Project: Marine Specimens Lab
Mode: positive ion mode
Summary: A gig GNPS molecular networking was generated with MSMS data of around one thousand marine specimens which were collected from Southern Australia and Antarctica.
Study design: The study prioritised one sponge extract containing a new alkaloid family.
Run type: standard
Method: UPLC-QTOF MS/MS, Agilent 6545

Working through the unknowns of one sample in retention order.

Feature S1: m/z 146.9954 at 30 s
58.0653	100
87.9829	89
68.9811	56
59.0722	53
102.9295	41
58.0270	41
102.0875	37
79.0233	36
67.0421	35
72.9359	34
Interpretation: Likely inorganic or metal-containing ion. A better scan would help confirm this. (p = 0.78)

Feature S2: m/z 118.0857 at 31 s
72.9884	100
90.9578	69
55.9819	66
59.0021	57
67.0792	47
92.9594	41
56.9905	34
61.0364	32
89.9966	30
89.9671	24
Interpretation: Ion formula probably C5H12NO2+. Much of the strong signal is not assigned to this ion.

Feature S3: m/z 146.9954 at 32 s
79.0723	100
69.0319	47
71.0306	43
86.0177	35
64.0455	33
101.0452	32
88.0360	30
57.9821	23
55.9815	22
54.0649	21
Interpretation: Likely inorganic or metal-containing ion. A better scan would help confirm this. (p = 0.77)
